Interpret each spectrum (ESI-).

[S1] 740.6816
70.0181/221
91.9742/1000
185.1699/269
196.9303/306
295.2643/706 <C19H35O2->
367.3581/367 <C24H47O2->
410.3999/833 <C26H52NO2->
422.3997/793 <C27H52NO2->
694.6757/970 <C44H88NO4- loss of CH2O2>
-> Best ion formula, uncertain: C45H90NO6-. Likely class: Sphingolipids. Confidence 0.80. Observed at 1103 s. Collision energy 27.5.

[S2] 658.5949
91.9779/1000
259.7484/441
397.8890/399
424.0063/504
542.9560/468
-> Likely inorganic or metal-containing ion. Confidence 0.65. Observed at 1035 s. Collision energy 27.5.

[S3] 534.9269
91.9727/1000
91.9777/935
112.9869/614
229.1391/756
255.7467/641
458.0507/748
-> Likely inorganic or metal-containing ion. Confidence 0.65. Observed at 1501 s. Collision energy 27.5.

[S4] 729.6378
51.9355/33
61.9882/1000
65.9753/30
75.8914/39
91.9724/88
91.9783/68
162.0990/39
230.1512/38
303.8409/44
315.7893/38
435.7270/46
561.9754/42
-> Candidate ion formulas, none certain: C42H85N2O7-, score 0.10. Observed at 1042 s. Collision energy 27.5.

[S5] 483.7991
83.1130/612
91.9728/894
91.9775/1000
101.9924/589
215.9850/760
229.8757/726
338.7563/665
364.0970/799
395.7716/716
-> Likely inorganic or metal-containing ion. Confidence 0.65. Observed at 2239 s. Collision energy 27.5.

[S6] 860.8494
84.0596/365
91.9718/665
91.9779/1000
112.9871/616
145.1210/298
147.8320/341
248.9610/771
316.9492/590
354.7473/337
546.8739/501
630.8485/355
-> Reads as salt cluster ion (C13H13O26Na12-). Confidence 0.59. Observed at 1732 s. Collision energy 27.5.

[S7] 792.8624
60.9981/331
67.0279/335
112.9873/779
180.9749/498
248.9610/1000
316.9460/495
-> Reads as salt cluster ion (C12H8O20F6Na9-). Confidence 0.64. Observed at 1482 s. Collision energy 27.5.

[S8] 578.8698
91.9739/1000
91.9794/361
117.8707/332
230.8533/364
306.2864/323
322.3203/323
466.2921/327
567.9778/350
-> Likely inorganic or metal-containing ion. Confidence 0.65. Observed at 1178 s. Collision energy 27.5.

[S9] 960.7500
76.9296/46
80.0459/41
91.9758/271
117.1274/43
303.2331/1000 <C20H31O2->
375.2276/55
475.4983/54
674.5121/138 <C37H73NO7P->
778.8279/72
960.7441/107 <C57H103NO8P- (precursor)>
-> [M-H]- of C57H104NO8P; a weak lead is CCCCCC=CCC=CCC=CCC=CCCCC(=O)OC(COC=CCCCCCCCCCCCCCCCCCC)COP(=O)(O)OCCNC(=O)CCCCCCCCCCC or something close to it. Likely class: Glycerophospholipids. This scan alone may not settle the call. Confidence 0.52. Observed at 1057 s. Collision energy 27.5.
Structure candidates for C57H104NO8P [M-H]-, most likely first: CCCCCC=CCC=CCC=CCC=CCCCC(=O)OC(COC=CCCCCCCCCCCCCCC)COP(=O)(O)OCCNC(=O)CCCCCCCCCCCCCCC, p=0.30; CCC=CCC=CCC=CCC=CCCCCCCC(=O)OC(COC=CCCCCCCCCCCCCCCCC)COP(=O)(O)OCCNC(=O)CCCCCCCCCCCCC, p=0.08; CCCCCC=CCC=CCC=CCC=CCCCC(=O)OC(COC=CCCCCCCCCCCCC)COP(=O)(O)OCCNC(=O)CCCCCCCCCCCCCCCCC, p=0.06; CCCCCC=CCC=CCC=CCC=CCCCC(=O)OC(COC=CCCCCCCCCCCCCCCCCCC)COP(=O)(O)OCCNC(=O)CCCCCCCCCCC, p=0.03; CCCCCC=CCC=CCC=CCC=CCCCC(=O)OC(COC=CCCCCCCCCCCCCCCCCCCCC)COP(=O)(O)OCCNC(=O)CCCCCCCCC, p=0.03; other, p=0.50

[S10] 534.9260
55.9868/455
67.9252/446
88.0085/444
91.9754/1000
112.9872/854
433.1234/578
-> Likely inorganic or metal-containing ion. Confidence 0.65. Observed at 1198 s. Collision energy 27.5.

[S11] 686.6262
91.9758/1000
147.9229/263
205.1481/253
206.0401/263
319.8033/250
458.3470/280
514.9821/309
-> Likely inorganic or metal-containing ion. Confidence 0.65. Observed at 1105 s. Collision energy 27.5.

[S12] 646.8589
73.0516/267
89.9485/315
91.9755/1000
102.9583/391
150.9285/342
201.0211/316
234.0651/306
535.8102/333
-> Likely inorganic or metal-containing ion. Confidence 0.65. Observed at 1330 s. Collision energy 27.5.

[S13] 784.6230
91.9746/127
204.8733/31
279.2331/1000 <C18H31O2->
328.3459/33
522.3937/76 <C27H57NO6P->
539.5490/31
634.4742/34
664.5285/37
784.6270/41 <C45H87NO7P- (precursor)>
-> Likely the lipid PE O-40:2 (C45H88NO7P, [M-H]-). Confidence 0.82. Observed at 1016 s. Collision energy 27.5.

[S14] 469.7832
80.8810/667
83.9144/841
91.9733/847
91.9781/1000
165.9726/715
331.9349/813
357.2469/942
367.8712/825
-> Likely inorganic or metal-containing ion. Confidence 0.65. Observed at 2239 s. Collision energy 27.5.

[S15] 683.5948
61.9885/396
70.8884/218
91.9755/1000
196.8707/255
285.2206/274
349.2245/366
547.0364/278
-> Candidate ion formulas, none certain: C40H79N2O6-, score 0.10. Observed at 1013 s. Collision energy 27.5.

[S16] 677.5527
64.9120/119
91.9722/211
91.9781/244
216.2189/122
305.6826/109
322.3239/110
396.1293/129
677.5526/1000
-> Likely inorganic or metal-containing ion. Confidence 0.65. Observed at 1045 s. Collision energy 27.5.

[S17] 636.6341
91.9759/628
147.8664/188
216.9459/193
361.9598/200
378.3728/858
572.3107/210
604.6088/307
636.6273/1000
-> Likely inorganic or metal-containing ion. Confidence 0.65. Observed at 1070 s. Collision energy 27.5.

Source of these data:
Source: Mus musculus
Mass spectrometer: Thermo Q Exactive Orbitrap
Sample metadata: material: blood plasma; treatment: vehicle; medium: high-fat diet; chromatography: Reversed phase; Thermo Acclaim C30 (150 x 2.1mm,3um); diet: HFD; sample source: Plasma
Dataset: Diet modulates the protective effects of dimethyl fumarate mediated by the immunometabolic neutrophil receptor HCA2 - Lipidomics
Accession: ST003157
